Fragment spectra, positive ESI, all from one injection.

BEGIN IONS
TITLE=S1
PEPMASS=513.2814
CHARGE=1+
513.2812 100 C28H42NaO7+ precursor
443.2015 1
388.2166 4
387.2131 32 C21H32NaO5+
329.1707 1 C18H26NaO4+
317.1349 3 C16H22NaO5+
END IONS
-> Likely formula C28H42O7 ([M+Na]+, ion C28H42NaO7+). Confidence 0.78. tR 4.7 min.

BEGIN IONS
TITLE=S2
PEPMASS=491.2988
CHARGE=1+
347.2207 81 C21H31O4+
329.2101 23 C21H29O3+
277.1428 36 C16H21O4+
259.1323 14 C16H19O3+
247.1323 17 C15H19O3+
231.1375 15 C15H19O2+
219.1375 30 C14H19O2+
217.1217 29 C14H17O2+
189.1268 18 C13H17O+
189.0907 47 C12H13O2+
161.0957 27 C11H13O+
129.0908 38 C7H13O2+
127.0751 16 C7H11O2+
111.0802 42 C7H11O+
83.0854 64 C6H11+
71.0855 21 C5H11+
71.0491 100 C4H7O+
59.0493 15 C3H7O+
END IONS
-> Tentative composition C28H43O7+. Confidence 0.81. tR 4.7 min.

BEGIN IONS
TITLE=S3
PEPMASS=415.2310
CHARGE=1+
415.2276 24
398.2702 11
330.1795 14 C18H24N3O3+ loss of C4H7NO
312.1696 64 C18H22N3O2+
302.1485 21 C16H20N3O3+
256.1801 20 C16H22N3+
254.1981 28
253.1950 15 C19H25+
238.1547 12 C12H20N3O2+
217.0970 19 C12H13N2O2+
214.1069 19 C10H16NO4+
207.0989 12 C10H13N3O2+•
199.1441 17 C10H19N2O2+
177.0880 14
171.1486 24 C9H19N2O+
163.0725 18
119.0853 14 C9H11+
58.0653 100 C3H8N+
END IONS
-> [M+H]+ of C22H30N4O4; a weak lead is Tentoxin, CC(C)CC1NC(=O)C(C)N(C)C(=O)CNC(=O)C(=Cc2ccccc2)N(C)C1=O or something close to it. Confidence 0.67. tR 4.7 min.
Ranked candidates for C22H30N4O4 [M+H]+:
  Tentoxin, CC(C)CC1NC(=O)C(C)N(C)C(=O)CNC(=O)C(=Cc2ccccc2)N(C)C1=O 67%
  CC(C)CC1NC(=O)C(=Cc2ccccc2)N(C)C(=O)CNC(=O)C(C)N(C)C1=O 3%
  not listed 30%

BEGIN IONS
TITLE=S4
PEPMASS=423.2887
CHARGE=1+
423.2879 100 C28H39O3+ precursor
405.2821 20
361.2357 19
343.2253 18 C22H31O3+ loss of C6H8
283.1701 25
281.1536 25 C19H21O2+
265.1571 16
189.0898 18 C12H13O2+
163.0725 15
140.1149 20
139.1114 62 C9H15O+
123.1166 24 C9H15+
109.1010 19 C8H13+
107.0854 16 C8H11+
99.0803 45 C6H11O+
95.0854 22 C7H11+
81.0697 30 C6H9+
69.0699 14 C5H9+
END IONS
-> Tentative composition C28H39O3+. Confidence 0.83. tR 4.8 min.

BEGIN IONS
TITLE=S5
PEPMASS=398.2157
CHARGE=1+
338.1956 11 C18H28NO5+ loss of C2H4O2
321.1881 12
320.1846 89 C18H26NO4+ loss of C2H6O3
292.1899 65 C17H26NO3+
276.1950 100 C17H26NO2+
224.1278 11 C12H18NO3+
214.1068 28 C10H16NO4+
179.1062 17 C11H15O2+
177.0879 21
172.0964 41 C8H14NO3+
165.0881 11
163.1112 12 C11H15O+
163.0725 13
161.0958 19 C11H13O+
133.1008 13 C10H13+
95.0852 11 C7H11+
86.0961 11 C5H12N+
81.0697 12 C6H9+
END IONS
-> Tentative composition C20H32NO7+. Confidence 0.78. tR 4.8 min.

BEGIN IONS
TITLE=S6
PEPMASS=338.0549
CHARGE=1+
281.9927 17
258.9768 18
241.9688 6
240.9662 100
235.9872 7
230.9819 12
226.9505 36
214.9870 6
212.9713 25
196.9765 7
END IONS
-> Reads as inorganic or metal-containing ion. Confidence 0.80. tR 4.8 min.

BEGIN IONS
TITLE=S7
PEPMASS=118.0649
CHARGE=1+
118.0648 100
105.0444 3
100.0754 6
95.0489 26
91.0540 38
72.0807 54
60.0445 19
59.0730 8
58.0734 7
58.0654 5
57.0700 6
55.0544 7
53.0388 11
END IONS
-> Tentative composition C8H8N+. tR 4.8 min.

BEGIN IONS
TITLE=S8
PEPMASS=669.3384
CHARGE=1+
669.3367 14 C24H46N12NaO9+ precursor
640.3298 4
639.3275 26 C23H44N12NaO8+ loss of CH2O
608.3044 8
607.3018 46 C22H40N12NaO7+ loss of C2H6O2
575.2755 11
369.1846 18
338.1612 4
337.1584 53
294.1352 8
293.1325 100
263.1222 7 C9H16N6NaO2+
261.1063 15 C9H14N6NaO2+
249.1065 10 C8H14N6NaO2+
217.0804 13 C7H10N6NaO+
207.0985 9
177.0878 8
END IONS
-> Tentative composition C24H46N12NaO9+. Confidence 0.68. tR 4.8 min.
Ranked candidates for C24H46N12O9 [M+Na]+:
  COCN(COC)c1nc(NCOCNc2nc(N(COC)COC)nc(N(COC)COC)n2)nc(N(COC)COC)n1 18%
  not listed 82%

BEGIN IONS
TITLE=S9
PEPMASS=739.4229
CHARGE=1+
721.4142 14 C39H61O12+ loss of H2O
579.3151 8 C31H47O10+
271.2051 22 C19H27O+
254.1977 9
253.1945 63 C19H25+
159.1165 7 C12H15+
157.1007 19 C12H13+
147.1165 10 C11H15+
147.0649 19 C6H11O4+
129.0543 47 C6H9O3+
127.0387 7 C6H7O3+
113.0595 8 C6H9O2+
111.0439 8 C6H7O2+
109.1009 9 C8H13+
85.0646 10 C5H9O+
85.0282 100 C4H5O2+
83.0490 7 C5H7O+
71.0491 45 C4H7O+
END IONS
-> [M+H]+ of C39H62O13; a weak lead is CC1OC(OC2C(OC3CCC4(C)C(=CCC5C4CCC4(C)C5CC5OC6(CCC(CO)CO6)C(C)C54)C3)OC(CO)C(O)C2O)C(O)C(O)C1O or something close to it. Confidence 0.52. tR 4.8 min.

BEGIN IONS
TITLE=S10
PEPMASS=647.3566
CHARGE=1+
603.3471 5
521.2694 5
377.2143 5
301.1609 11
283.1505 38 C11H19N6O3+
269.1352 7 C10H17N6O3+
253.1403 13 C10H17N6O2+
239.1246 19 C9H15N6O2+
237.1092 5 C9H13N6O2+
225.1089 24 C8H13N6O2+
223.1295 5 C9H15N6O+
208.1019 7
207.0985 100 C8H11N6O+
195.0986 22 C7H11N6O+
178.0921 5
177.0879 95 C7H9N6+
165.0880 11 C6H9N6+
163.0723 55 C6H7N6+
END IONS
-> Tentative composition C24H47N12O9+. Confidence 0.54. tR 4.8 min.
Ranked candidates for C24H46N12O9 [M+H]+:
  COCN(COC)c1nc(NCOCNc2nc(N(COC)COC)nc(N(COC)COC)n2)nc(N(COC)COC)n1 33%
  not listed 67%

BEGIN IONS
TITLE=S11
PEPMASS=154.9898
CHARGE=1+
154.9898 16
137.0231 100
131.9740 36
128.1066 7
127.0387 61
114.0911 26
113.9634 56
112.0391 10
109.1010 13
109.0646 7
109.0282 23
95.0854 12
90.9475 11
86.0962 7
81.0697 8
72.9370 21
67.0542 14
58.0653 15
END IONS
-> Likely iron adduct ion: FeC4H7N2O+. A better scan would help confirm this. Confidence 0.91. tR 4.9 min.

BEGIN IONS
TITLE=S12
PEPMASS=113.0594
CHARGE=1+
113.0594 100 C6H9O2+ precursor
96.0806 8
79.0541 5
70.0651 3
70.0287 3
69.0698 4 C5H9+ loss of CO2
69.0334 63 C4H5O+ loss of C2H4O
68.0495 4
67.0542 3 C5H7+ loss of CH2O2
END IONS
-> Tentatively (Hydroxyethyl)methacrylate, C=C(C)C(=O)OCCO (C6H10O3, [M+H-H2O]+). Confidence 0.67. tR 4.9 min.
Ranked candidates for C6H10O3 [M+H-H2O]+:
  (Hydroxyethyl)methacrylate, C=C(C)C(=O)OCCO 67%
  not listed 33%

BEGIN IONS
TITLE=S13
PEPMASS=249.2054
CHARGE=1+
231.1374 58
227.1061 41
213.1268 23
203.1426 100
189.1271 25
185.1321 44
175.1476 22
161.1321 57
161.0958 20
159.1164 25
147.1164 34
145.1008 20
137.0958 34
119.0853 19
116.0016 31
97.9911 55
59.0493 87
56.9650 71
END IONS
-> The ion is C13H29O4+. A better scan would help confirm this. Much of the strong signal is not assigned to this ion. tR 4.9 min.

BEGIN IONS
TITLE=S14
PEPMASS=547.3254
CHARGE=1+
529.3555 10
386.2765 13
385.2728 100 C25H37O3+
367.2621 43 C25H35O2+
349.2517 17 C25H33O+
231.1380 10 C15H19O2+
215.1790 10 C16H23+
149.1322 10 C11H17+
147.1166 13 C11H15+
135.1165 15 C10H15+
133.1009 10 C10H13+
121.1010 14 C9H13+
119.0853 10 C9H11+
109.1011 12 C8H13+
107.0853 17 C8H11+
95.0853 19 C7H11+
85.0283 12 C4H5O2+
81.0698 13 C6H9+
END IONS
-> Likely formula C31H46O8 ([M+H]+, ion C31H47O8+). Confidence 0.85. tR 4.9 min.

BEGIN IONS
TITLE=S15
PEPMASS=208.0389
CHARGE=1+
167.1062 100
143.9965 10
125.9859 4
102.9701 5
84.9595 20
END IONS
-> Likely calcium adduct ion: CaC7H10N3O2+. Confidence 0.53. tR 4.9 min.

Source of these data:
Organism: Alternaria
Instrument: Q Exactive
Study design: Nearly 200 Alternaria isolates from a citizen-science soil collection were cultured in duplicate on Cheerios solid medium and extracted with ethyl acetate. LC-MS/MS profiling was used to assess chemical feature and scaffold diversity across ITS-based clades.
Material: fungal culture extract
Time: 3 weeks
Method: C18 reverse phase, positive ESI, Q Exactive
Extract: ethyl acetate
Dataset: Chemical and Genetic Fungal Diversity
